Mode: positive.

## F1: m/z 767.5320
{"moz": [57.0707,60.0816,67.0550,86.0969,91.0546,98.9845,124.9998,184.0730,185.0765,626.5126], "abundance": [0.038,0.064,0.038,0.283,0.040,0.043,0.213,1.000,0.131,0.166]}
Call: Fragments with one fitting formula: 86.0969 C5H12N+, 60.0816 C3H10N+. Formula: undetermined. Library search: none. The spectrum may be mixed. RT 6.7 min. Energy setting: 40.

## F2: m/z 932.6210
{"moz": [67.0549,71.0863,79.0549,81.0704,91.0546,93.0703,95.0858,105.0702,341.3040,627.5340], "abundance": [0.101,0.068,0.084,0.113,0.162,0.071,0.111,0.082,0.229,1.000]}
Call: Fragments with one fitting formula: 105.0702 C8H9+, 95.0858 C7H11+, 93.0703 C7H9+, 91.0546 C7H7+, 81.0704 C6H9+, 79.0549 C6H7+, 71.0863 C5H11+, 67.0549 C5H7+. Commonly read as 91.0546 (benzyl or tropylium), though other structures fit. Formula: undetermined. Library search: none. RT 6.7 min. Energy setting: 40.

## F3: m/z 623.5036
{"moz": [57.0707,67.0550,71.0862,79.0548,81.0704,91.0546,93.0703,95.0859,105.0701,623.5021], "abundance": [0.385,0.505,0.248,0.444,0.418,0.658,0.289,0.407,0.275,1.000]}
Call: Assigned ions: 91.0546 C7H7+, 67.0550 C5H7+. Ion formula probably C41H67O4+. RT 6.7 min. Energy setting: 40.

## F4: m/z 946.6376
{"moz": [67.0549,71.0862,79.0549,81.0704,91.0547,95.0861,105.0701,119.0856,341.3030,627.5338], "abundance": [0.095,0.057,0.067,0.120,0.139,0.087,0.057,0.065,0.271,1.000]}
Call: Fragments with one fitting formula: 119.0856 C9H11+, 105.0701 C8H9+, 95.0861 C7H11+, 91.0547 C7H7+, 81.0704 C6H9+, 79.0549 C6H7+, 71.0862 C5H11+, 67.0549 C5H7+. Formula: undetermined. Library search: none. RT 6.7 min. Energy setting: 40.

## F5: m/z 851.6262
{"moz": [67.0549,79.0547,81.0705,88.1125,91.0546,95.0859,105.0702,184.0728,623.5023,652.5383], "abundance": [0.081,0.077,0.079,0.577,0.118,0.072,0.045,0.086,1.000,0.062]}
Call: Ion formula probably C48H88N2O8P+. This ion alone may not settle the call. RT 6.8 min. Energy setting: 40.

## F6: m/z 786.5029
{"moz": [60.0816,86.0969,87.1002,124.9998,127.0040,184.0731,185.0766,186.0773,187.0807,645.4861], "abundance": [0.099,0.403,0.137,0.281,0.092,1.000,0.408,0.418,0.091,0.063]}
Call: Ion formula probably C43H74NNaO8P+. A better scan would help confirm this. The spectrum may be mixed. RT 6.8 min. Energy setting: 40.

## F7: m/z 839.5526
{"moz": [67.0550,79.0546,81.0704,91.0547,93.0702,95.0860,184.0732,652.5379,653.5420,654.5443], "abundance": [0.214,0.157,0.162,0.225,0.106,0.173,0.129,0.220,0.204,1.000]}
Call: Ion formula C48H81NaO8P+; adduct and structure open. This ion alone may not settle the call. RT 6.8 min. Energy setting: 40.

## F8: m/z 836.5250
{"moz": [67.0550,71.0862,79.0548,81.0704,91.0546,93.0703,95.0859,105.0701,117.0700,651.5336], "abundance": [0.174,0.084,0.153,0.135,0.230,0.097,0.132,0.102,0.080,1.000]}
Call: Ion formula probably C38H78NO18+. This spectrum alone may not be enough to confirm it. The spectrum may be mixed. RT 6.8 min. Energy setting: 40.

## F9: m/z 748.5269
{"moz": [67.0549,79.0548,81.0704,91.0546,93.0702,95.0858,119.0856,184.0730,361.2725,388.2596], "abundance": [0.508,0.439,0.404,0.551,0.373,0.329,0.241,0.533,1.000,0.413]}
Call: Fragments: 184.0730 C5H15NO4P+, 93.0702 C7H9+, 91.0546 C7H7+, 81.0704 C6H9+, 79.0548 C6H7+, 67.0549 C5H7+. Ion formula C43H75NO7P+; adduct and structure open. Likely class: Glycerophospholipids. RT 6.8 min. Energy setting: 40.

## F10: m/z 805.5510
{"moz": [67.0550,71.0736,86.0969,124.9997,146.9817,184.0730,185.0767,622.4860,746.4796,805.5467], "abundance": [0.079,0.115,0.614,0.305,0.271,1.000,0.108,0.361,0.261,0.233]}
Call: Losses from the precursor: C3H9N to 746.4796. Probably PC 38:7, C46H78NO8P, as [M+H]+. What was isolated is the M+1 isotope of that ion. RT 6.8 min. Energy setting: 40.

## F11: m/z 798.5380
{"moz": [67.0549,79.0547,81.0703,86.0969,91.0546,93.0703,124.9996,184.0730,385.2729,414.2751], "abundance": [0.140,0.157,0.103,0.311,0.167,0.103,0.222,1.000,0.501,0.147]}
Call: Fragments with one fitting formula: 93.0703 C7H9+, 91.0546 C7H7+, 86.0969 C5H12N+, 81.0703 C6H9+, 79.0547 C6H7+, 67.0549 C5H7+. Commonly read as 91.0546 (benzyl or tropylium), though other structures fit. Formula: undetermined. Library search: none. RT 6.8 min. Energy setting: 40.

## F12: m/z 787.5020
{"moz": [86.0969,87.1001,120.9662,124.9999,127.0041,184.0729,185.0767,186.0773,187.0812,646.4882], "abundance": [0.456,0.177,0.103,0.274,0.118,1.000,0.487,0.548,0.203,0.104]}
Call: Ion formula probably C43H74NNaO8P+. What was isolated is the M+1 isotope of that ion. The spectrum may be mixed. RT 6.8 min. Energy setting: 40.

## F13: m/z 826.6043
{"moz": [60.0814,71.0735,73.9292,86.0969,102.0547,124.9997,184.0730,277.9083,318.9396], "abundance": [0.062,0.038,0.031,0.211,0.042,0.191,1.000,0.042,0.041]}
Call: Fragments with one fitting formula: 86.0969 C5H12N+, 60.0814 C3H10N+. Formula: undetermined. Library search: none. RT 6.8 min. Energy setting: 40.

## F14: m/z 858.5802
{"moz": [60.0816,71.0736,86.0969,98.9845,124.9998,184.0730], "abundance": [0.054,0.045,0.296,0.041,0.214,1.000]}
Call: Peaks explained: 184.0730 C5H15NO4P+, 124.9998 C2H6O4P+, 98.9845 H4O4P+, 86.0969 C5H12N+, 60.0816 C3H10N+. Ion formula probably C46H85NO11P+. Likely class: Glycerophospholipids. The spectrum may be mixed. RT 6.8 min. Energy setting: 40.

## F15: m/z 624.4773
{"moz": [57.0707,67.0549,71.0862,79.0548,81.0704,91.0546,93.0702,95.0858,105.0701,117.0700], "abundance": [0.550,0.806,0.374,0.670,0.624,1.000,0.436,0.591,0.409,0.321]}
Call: Fragments with one fitting formula: 105.0701 C8H9+, 95.0858 C7H11+, 93.0702 C7H9+, 91.0546 C7H7+, 81.0704 C6H9+, 79.0548 C6H7+, 67.0549 C5H7+, 57.0707 C4H9+. Commonly read as 91.0546 (benzyl or tropylium), though other structures fit. Ranked ion formulas (unconfirmed): C43H62NO2+, score 0.45. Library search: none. The spectrum may be mixed. RT 6.8 min. Energy setting: 40.

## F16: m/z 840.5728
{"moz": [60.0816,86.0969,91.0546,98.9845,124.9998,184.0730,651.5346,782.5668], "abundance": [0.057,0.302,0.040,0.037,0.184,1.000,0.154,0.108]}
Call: Ion formula probably C46H83NO10P+. This ion alone may not settle the call. The spectrum may be mixed. RT 6.8 min. Energy setting: 40.

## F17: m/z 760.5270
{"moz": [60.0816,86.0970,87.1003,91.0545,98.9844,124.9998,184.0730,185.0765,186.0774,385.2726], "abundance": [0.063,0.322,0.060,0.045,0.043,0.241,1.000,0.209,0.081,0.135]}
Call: Fragments with one fitting formula: 86.0970 C5H12N+, 60.0816 C3H10N+. Formula: undetermined. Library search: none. The spectrum may be mixed. RT 6.8 min. Energy setting: 40.

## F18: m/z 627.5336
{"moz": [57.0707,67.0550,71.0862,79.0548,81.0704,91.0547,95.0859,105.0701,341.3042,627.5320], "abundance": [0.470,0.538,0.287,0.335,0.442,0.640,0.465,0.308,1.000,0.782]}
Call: Ranked ion formulas (unconfirmed): C41H71O4+, score 0.80. If right, neutral C41H70O4, [M+H]+. If C41H71O4+: fragments: 341.3042 C21H41O3+, 91.0547 C7H7+, 67.0550 C5H7+. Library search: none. RT 6.9 min. Energy setting: 40.

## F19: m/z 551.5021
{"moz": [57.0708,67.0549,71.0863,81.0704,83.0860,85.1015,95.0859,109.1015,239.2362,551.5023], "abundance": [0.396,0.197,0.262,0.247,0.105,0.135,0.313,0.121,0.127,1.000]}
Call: Peaks explained: 95.0859 C7H11+, 71.0863 C5H11+, 57.0708 C4H9+. Ion formula probably C35H67O4+. RT 6.9 min. Energy setting: 40.

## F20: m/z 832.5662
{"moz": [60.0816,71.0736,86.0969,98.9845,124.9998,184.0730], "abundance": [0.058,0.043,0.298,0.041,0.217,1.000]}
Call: Fragment formulas: 184.0730 C5H15NO4P+, 86.0969 C5H12N+. Ion formula probably C44H83NO11P+. Likely class: Glycerophospholipids. RT 6.9 min. Energy setting: 40.

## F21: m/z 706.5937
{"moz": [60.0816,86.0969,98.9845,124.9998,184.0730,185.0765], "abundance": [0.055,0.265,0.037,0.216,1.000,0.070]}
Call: Ion formula C39H82N2O6P+; adduct and structure open. Likely class: Sphingolipids. What was isolated is the M+1 isotope of that ion. The spectrum may be mixed. RT 6.9 min. Energy setting: 40.

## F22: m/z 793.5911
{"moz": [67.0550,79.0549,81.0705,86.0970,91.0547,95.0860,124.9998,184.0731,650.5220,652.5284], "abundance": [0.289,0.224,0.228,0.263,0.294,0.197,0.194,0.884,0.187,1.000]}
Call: Probably PC O-38:6, C46H82NO7P, as [M+H]+. What was isolated is the M+1 isotope of that ion. The spectrum may be mixed. RT 6.9 min. Energy setting: 40.

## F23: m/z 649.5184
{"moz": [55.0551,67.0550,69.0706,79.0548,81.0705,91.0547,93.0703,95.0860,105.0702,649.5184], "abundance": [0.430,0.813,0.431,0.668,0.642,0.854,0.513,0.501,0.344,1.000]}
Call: Fragment formulas: 91.0547 C7H7+, 79.0548 C6H7+, 67.0550 C5H7+. C43H69O4+; most likely C43H70O5 as [M+H-H2O]+. No structure assigned. Likely class: Glycerolipids. RT 6.9 min. Energy setting: 40.

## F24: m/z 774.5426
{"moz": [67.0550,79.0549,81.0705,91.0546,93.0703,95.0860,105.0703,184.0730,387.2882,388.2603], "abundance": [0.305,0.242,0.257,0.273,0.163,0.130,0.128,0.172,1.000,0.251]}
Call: Ion formula C45H77NO7P+; adduct and structure open. Likely class: Glycerophospholipids. RT 6.9 min. Energy setting: 40.

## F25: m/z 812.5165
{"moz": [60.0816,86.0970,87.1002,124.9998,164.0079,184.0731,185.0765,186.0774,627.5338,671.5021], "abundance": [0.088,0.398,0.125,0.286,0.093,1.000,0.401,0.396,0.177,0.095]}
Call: Ion formula probably C45H76NNaO8P+. This ion alone may not settle the call. The spectrum may be mixed. RT 6.9 min. Energy setting: 40.

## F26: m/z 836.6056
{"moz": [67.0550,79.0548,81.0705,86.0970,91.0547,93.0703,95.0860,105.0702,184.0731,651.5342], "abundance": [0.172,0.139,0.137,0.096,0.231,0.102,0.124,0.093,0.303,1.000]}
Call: Probably PC 40:6, C48H84NO8P, as [M+H]+. What was isolated is the M+2 isotope of that ion. The spectrum may be mixed. RT 6.9 min. Energy setting: 40.

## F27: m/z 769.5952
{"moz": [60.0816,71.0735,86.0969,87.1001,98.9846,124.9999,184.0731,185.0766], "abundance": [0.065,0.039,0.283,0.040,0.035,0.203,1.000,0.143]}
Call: Probably PC O-36:4, C44H82NO7P, as [M+H]+. What was isolated is the M+1 isotope of that ion. RT 6.9 min. Energy setting: 40.

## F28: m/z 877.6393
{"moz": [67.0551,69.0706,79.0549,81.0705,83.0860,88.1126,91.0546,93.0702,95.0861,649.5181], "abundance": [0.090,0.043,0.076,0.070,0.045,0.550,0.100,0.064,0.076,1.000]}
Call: Ion formula probably C49H90NaO11+. This ion alone may not settle the call. RT 7.0 min. Energy setting: 40.

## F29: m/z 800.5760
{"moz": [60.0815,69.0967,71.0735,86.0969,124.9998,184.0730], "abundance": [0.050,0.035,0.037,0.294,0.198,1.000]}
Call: Ion formula probably C44H83NO9P+. Likely class: Glycerophospholipids. RT 7.0 min. Energy setting: 40.

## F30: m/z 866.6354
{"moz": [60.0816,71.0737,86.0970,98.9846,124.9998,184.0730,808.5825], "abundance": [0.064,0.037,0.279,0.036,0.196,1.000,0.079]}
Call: Fragments with one fitting formula: 86.0970 C5H12N+, 60.0816 C3H10N+. Formula: undetermined. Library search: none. RT 7.0 min. Energy setting: 40.

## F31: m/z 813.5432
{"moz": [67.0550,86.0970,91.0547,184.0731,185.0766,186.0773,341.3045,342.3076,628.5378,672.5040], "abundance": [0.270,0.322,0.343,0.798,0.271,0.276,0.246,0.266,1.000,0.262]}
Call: Probably PS 38:4, C44H78NO10P, as [M+H]+. What was isolated is the M+1 isotope of that ion. The spectrum may be mixed. RT 7.0 min. Energy setting: 40.

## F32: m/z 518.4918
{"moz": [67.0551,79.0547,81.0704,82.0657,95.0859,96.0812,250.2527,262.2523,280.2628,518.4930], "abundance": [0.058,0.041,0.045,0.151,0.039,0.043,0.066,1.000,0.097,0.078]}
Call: A weak lead: Cer 34:2;O2, C34H65NO3, [M+H-H2O]+. RT 7.0 min. Energy setting: 40.

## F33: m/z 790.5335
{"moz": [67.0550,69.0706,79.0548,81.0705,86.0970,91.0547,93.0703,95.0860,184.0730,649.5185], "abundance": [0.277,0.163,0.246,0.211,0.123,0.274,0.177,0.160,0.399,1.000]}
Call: Losses from the precursor: C2H8NO4P to 649.5185. Ion formula C45H77NO8P+; adduct and structure open. Likely class: Glycerophospholipids. RT 7.0 min. Energy setting: 40.

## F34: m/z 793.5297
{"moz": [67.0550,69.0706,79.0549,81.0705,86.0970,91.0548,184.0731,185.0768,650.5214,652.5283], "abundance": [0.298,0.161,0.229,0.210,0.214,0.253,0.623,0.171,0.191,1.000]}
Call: Fragments with one fitting formula: 91.0548 C7H7+, 86.0970 C5H12N+, 81.0705 C6H9+, 79.0549 C6H7+, 69.0706 C5H9+, 67.0550 C5H7+. Commonly read as 91.0548 (benzyl or tropylium), though other structures fit. Formula: undetermined. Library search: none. The spectrum may be mixed. RT 7.0 min. Energy setting: 40.

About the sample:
Organism: Mus musculus
MS platform: Thermo Q Exactive Plus Orbitrap
Study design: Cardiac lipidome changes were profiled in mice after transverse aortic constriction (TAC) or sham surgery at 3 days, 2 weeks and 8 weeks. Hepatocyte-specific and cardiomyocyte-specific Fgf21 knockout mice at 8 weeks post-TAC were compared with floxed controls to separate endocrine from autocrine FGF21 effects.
Material: heart
Treatment: sham surgery (control)
Time: 2 weeks post-surgery
Genotype: Fgf21 floxed control (wild type)
Method: positive ion mode, reversed phase C18
Study: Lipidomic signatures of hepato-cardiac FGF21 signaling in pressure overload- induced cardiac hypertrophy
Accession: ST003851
